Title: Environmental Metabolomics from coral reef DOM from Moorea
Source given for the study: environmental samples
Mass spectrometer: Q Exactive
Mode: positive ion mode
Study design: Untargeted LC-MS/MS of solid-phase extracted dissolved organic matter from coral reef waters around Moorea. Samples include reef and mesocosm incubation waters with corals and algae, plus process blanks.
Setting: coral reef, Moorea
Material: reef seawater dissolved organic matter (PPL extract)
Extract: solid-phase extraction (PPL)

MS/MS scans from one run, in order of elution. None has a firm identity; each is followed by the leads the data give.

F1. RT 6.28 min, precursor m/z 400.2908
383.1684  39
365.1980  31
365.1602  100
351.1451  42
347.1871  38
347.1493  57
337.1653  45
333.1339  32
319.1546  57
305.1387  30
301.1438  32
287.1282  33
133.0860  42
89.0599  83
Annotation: Ion formula probably C18H42NO8+. Another ion of the same compound would help confirm this. Some main peaks are unassigned, so the spectrum may be mixed.

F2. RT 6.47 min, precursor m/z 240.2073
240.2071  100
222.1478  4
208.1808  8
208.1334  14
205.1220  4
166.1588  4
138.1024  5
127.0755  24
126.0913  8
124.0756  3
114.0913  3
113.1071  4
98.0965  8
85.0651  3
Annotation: Neutral losses: CH4O to 208.1808. Small ions: 166.1588 C11H20N+, 138.1024 C7H12N3+, 126.0913 C7H12NO+, 124.0756 C7H10NO+, 114.0913 C6H12NO+, 113.1071 C6H13N2+, 98.0965 C6H12N+, 85.0651 C5H9O+.

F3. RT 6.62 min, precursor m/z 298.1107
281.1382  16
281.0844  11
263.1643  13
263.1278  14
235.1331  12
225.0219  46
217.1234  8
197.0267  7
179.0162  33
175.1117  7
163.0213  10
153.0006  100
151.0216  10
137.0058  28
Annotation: Ion formula probably C14H20NO4S+. Estimated probability 0.54.
Peak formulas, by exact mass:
  137.0058 C7H5OS+
  151.0216 C8H7OS+
  153.0006 C7H5O2S+
  163.0213 C9H7OS+
  175.1117 C12H15O+
  179.0162 C9H7O2S+
  197.0267 C9H9O3S+
  217.1234 C14H17O2+ loss of H3NO2S
  225.0219 C10H9O4S+ loss of C4H11N
  235.1331 C14H19O3+ loss of HNOS
  281.0844 C14H17O4S+ loss of NH3

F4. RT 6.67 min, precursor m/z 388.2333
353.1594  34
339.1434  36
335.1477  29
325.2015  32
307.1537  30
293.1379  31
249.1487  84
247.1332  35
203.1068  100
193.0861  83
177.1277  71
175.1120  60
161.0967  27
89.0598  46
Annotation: Ion formula probably C19H34NO7+. Another ion of the same compound would help confirm this. Estimated probability 0.83.
Peak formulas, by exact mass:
  89.0598 C4H9O2+
  161.0967 C11H13O+
  175.1120 C12H15O+
  177.1277 C12H17O+
  193.0861 C11H13O3+
  203.1068 C13H15O2+
  293.1379 C16H21O5+ loss of C3H13NO2
  307.1537 C17H23O5+ loss of C2H11NO2
  325.2015 C18H29O5+ loss of CH5NO2

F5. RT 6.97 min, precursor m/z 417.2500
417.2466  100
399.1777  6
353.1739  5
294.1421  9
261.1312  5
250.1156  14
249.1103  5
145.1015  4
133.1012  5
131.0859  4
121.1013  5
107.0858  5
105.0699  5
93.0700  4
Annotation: Small ions: 145.1015 C11H13+, 133.1012 C10H13+, 131.0859 C10H11+, 121.1013 C9H13+, 107.0858 C8H11+, 105.0699 C8H9+, 93.0700 C7H9+.

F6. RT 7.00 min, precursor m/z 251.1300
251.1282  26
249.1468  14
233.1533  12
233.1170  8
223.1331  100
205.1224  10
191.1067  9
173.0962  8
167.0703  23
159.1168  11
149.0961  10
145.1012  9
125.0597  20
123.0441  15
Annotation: Small ions: 159.1168 C12H15+, 145.1012 C11H13+.

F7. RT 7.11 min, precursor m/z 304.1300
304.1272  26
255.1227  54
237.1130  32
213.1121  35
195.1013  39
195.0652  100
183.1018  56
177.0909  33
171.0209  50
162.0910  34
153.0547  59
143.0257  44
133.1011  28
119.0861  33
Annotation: Tentative formulas, best first: C15H18N3O4+ (score 0.32, explains 83%). Small ions: 162.0910 C10H12NO+, 153.0547 C8H9O3+, 133.1011 C10H13+, 119.0861 C9H11+.

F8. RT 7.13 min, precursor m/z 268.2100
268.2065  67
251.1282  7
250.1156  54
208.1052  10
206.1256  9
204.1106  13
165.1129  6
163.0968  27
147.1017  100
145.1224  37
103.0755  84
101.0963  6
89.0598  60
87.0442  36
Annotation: No confident match or formula.

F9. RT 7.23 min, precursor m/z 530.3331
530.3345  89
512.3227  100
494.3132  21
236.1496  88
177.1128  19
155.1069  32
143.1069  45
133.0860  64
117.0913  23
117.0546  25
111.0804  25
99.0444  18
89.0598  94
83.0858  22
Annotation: Ion formula probably C27H48NO9+. Estimated probability 0.86.
Peak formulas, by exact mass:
  83.0858 C6H11+
  89.0598 C4H9O2+
  99.0444 C5H7O2+
  111.0804 C7H11O+
  117.0546 C5H9O3+
  117.0913 C6H13O2+
  133.0860 C6H13O3+
  143.1069 C8H15O2+
  155.1069 C9H15O2+
  177.1128 C8H17O4+
  236.1496 C10H22NO5+
  512.3227 C27H46NO8+ loss of H2O
  530.3345 precursor

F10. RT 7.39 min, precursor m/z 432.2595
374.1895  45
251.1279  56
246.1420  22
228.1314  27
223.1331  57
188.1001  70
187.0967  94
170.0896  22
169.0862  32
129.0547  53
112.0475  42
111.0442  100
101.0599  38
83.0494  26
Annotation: Ion formula probably C21H38NO8+. Estimated probability 0.57.
Peak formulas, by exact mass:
  83.0494 C5H7O+
  101.0599 C5H9O2+
  111.0442 C6H7O2+
  129.0547 C6H9O3+
  169.0862 C9H13O3+
  187.0967 C9H15O4+
  223.1331 C13H19O3+

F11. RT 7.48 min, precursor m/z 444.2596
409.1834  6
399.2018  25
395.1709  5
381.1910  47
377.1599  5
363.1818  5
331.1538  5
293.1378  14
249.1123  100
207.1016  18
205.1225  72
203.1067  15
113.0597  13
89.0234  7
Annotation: Ion formula probably C22H38NO8+. The call may need more than this one scan. Estimated probability 0.67.
Peak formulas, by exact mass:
  89.0234 C3H5O3+
  113.0597 C6H9O2+
  203.1067 C13H15O2+
  205.1225 C13H17O2+
  207.1016 C12H15O3+
  331.1538 C19H23O5+
  381.1910 C20H29O7+ loss of C2H9NO
  399.2018 C20H31O8+ loss of C2H7N

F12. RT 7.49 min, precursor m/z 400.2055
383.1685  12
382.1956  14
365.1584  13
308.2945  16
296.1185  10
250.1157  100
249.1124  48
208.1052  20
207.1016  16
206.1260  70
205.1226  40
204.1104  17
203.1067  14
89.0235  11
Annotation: Neutral losses: H2O to 382.1956. Small ions: 89.0235 C3H5O3+.

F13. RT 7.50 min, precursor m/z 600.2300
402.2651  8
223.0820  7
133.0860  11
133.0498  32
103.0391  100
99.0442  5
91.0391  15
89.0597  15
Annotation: Tentative formulas, best first: C27H38NO14+ (score 0.57, explains 91%). The first would be C27H34O14 as [M+NH4]+. Assuming C27H38NO14+: fragment formulas: 223.0820 C8H15O7+, 133.0860 C6H13O3+, 133.0498 C5H9O4+, 103.0391 C4H7O3+, 99.0442 C5H7O2+, 91.0391 C3H7O3+, 89.0597 C4H9O2+.

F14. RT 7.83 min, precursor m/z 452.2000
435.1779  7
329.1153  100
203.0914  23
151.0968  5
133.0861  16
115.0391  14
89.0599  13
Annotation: Small ions: 151.0968 C6H15O4+, 133.0861 C6H13O3+, 115.0391 C5H7O3+, 89.0599 C4H9O2+. Commonly read as 133.0861 (polyethylene glycol unit), though other structures fit.

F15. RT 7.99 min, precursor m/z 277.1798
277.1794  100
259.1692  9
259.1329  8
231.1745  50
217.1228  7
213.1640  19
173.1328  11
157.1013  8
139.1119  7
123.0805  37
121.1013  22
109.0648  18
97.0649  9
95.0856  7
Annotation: [M+H]+ of C17H24O3; best candidate, uncertain: 13-Keto-8(14)-Podocarpen-18-oic acid, CC1(C(=O)O)CCCC2(C)C3CCC(=O)C=C3CCC12. Estimated probability 0.59.
Peak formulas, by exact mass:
  95.0856 C7H11+
  97.0649 C6H9O+
  109.0648 C7H9O+
  121.1013 C9H13+
  123.0805 C8H11O+
  139.1119 C9H15O+
  157.1013 C12H13+
  173.1328 C13H17+
  213.1640 C16H21+ loss of CH2O2 + H2O
  217.1228 C14H17O2+ loss of C3H8O
  231.1745 C16H23O+ loss of CH2O2
  259.1692 C17H23O2+ loss of H2O
  277.1794 precursor
Possible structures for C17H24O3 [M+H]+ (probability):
  0.59 13-Keto-8(14)-Podocarpen-18-oic acid, CC1(C(=O)O)CCCC2(C)C3CCC(=O)C=C3CCC12
  0.04 CC1(C(=O)O)CCC2C(CCC3=CC(=O)CCC32C)C1
  0.03 CC(C)=C1CC(C)(C(=O)O)C23CCCC12CC(=O)CC3
  0.34 something else

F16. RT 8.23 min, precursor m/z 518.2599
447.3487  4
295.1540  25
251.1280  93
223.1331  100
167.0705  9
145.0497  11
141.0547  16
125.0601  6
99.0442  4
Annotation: Ion formula probably C24H40NO11+. Estimated probability 0.65.
Peak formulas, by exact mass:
  99.0442 C5H7O2+
  125.0601 C7H9O2+
  141.0547 C7H9O3+
  145.0497 C6H9O4+
  167.0705 C9H11O3+
  223.1331 C13H19O3+
  251.1280 C14H19O4+
  295.1540 C16H23O5+

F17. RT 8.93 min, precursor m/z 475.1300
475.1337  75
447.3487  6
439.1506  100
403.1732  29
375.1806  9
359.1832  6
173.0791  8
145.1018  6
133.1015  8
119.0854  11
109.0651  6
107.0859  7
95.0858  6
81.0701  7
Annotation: Small ions: 133.1015 C10H13+, 119.0854 C9H11+, 109.0651 C7H9O+, 107.0859 C8H11+, 95.0858 C7H11+, 81.0701 C6H9+.

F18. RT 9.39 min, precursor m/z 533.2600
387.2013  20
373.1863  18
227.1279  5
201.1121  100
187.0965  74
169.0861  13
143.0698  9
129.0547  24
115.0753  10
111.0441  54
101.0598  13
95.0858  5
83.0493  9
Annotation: Likely formula C25H40O12 ([M+H]+, ion C25H41O12+). Estimated probability 0.86.
Peak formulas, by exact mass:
  83.0493 C5H7O+
  95.0858 C7H11+
  101.0598 C5H9O2+
  111.0441 C6H7O2+
  115.0753 C6H11O2+
  129.0547 C6H9O3+
  143.0698 C7H11O3+
  169.0861 C9H13O3+
  187.0965 C9H15O4+
  201.1121 C10H17O4+
  227.1279 C12H19O4+
  373.1863 C18H29O8+
  387.2013 C19H31O8+

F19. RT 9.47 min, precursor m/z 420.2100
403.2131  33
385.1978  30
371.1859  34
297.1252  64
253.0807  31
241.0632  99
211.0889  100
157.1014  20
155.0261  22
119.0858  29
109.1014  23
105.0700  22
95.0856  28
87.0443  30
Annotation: Small ions: 157.1014 C12H13+, 119.0858 C9H11+, 109.1014 C8H13+, 105.0700 C8H9+, 95.0856 C7H11+, 87.0443 C4H7O2+.

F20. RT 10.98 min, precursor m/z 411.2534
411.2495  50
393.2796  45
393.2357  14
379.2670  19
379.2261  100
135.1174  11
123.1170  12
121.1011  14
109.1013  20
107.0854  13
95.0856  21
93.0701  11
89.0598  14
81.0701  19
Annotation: Ion formula probably C26H35O4+. Estimated probability 0.81.
Peak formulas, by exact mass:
  81.0701 C6H9+
  93.0701 C7H9+
  95.0856 C7H11+
  107.0854 C8H11+
  109.1013 C8H13+
  121.1011 C9H13+
  123.1170 C9H15+
  135.1174 C10H15+
  379.2261 C25H31O3+ loss of CH4O
  411.2495 precursor

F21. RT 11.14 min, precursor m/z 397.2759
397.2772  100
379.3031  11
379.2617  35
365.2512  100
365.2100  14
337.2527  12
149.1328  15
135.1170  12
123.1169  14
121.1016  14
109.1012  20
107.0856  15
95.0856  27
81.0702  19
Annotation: Small ions: 149.1328 C11H17+, 135.1170 C10H15+, 123.1169 C9H15+, 121.1016 C9H13+, 109.1012 C8H13+, 107.0856 C8H11+, 95.0856 C7H11+, 81.0702 C6H9+.

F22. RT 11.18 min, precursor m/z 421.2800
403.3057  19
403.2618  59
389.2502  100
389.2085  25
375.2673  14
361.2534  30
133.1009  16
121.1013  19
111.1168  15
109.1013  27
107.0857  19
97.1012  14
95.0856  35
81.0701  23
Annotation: Small ions: 133.1009 C10H13+, 121.1013 C9H13+, 111.1168 C8H15+, 109.1013 C8H13+, 107.0857 C8H11+, 97.1012 C7H13+, 95.0856 C7H11+, 81.0701 C6H9+.

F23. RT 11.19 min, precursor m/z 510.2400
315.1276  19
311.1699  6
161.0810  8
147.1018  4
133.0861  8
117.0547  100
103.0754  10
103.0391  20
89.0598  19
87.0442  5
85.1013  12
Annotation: Small ions: 161.0810 C7H13O4+, 133.0861 C6H13O3+, 117.0547 C5H9O3+, 103.0754 C5H11O2+, 103.0391 C4H7O3+, 89.0598 C4H9O2+, 85.1013 C6H13+. Commonly read as 89.0598 (polyethylene glycol unit), though other structures fit.

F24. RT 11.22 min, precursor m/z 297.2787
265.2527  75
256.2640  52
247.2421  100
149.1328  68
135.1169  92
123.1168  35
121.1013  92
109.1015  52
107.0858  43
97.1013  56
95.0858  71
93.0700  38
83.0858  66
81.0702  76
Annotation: Likely formula C19H36O2 ([M+H]+, ion C19H37O2+). Estimated probability 0.84.
Peak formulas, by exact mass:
  81.0702 C6H9+
  83.0858 C6H11+
  93.0700 C7H9+
  95.0858 C7H11+
  97.1013 C7H13+
  107.0858 C8H11+
  109.1015 C8H13+
  121.1013 C9H13+
  123.1168 C9H15+
  135.1169 C10H15+
  149.1328 C11H17+
  247.2421 C18H31+ loss of CH6O2
  265.2527 C18H33O+ loss of CH4O

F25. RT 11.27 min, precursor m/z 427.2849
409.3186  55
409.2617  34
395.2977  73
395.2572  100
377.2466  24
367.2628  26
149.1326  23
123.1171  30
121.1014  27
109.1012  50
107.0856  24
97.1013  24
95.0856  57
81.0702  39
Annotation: Composition C27H39O4+; not identified further. Estimated probability 0.97.
Peak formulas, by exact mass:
  81.0702 C6H9+
  95.0856 C7H11+
  97.1013 C7H13+
  107.0856 C8H11+
  109.1012 C8H13+
  121.1014 C9H13+
  123.1171 C9H15+
  149.1326 C11H17+
  367.2628 C25H35O2+ loss of C2H4O2

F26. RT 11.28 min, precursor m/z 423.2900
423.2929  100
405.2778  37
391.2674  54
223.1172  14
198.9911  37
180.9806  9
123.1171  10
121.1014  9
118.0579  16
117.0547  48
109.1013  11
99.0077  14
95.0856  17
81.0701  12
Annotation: Small ions: 123.1171 C9H15+, 121.1014 C9H13+, 117.0547 C5H9O3+, 109.1013 C8H13+, 99.0077 C4H3O3+, 95.0856 C7H11+, 81.0701 C6H9+.

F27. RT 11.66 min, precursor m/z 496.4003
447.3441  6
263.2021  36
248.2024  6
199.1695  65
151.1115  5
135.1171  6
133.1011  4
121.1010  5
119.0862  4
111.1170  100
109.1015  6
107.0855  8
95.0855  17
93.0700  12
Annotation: Likely formula C29H50O5 ([M+NH4]+, ion C29H54NO5+). Estimated probability 0.89.
Peak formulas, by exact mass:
  93.0700 C7H9+
  95.0855 C7H11+
  107.0855 C8H11+
  109.1015 C8H13+
  111.1170 C8H15+
  119.0862 C9H11+
  121.1010 C9H13+
  133.1011 C10H13+
  135.1171 C10H15+
  151.1115 C10H15O+
  199.1695 C12H23O2+

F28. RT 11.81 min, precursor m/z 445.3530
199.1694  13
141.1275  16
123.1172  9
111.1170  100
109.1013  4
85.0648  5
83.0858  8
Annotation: Ion formula probably C25H49O6+. Another ion of the same compound would help confirm this. Estimated probability 0.69.
Peak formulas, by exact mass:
  83.0858 C6H11+
  85.0648 C5H9O+
  109.1013 C8H13+
  111.1170 C8H15+
  123.1172 C9H15+
  141.1275 C9H17O+
  199.1694 C12H23O2+

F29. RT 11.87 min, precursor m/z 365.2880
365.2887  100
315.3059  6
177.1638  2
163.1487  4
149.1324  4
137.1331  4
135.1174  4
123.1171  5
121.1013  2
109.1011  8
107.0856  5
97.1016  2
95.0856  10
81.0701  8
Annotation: Small ions: 163.1487 C12H19+, 149.1324 C11H17+, 123.1171 C9H15+, 121.1013 C9H13+, 109.1011 C8H13+, 107.0856 C8H11+, 97.1016 C7H13+, 95.0856 C7H11+, 81.0701 C6H9+.
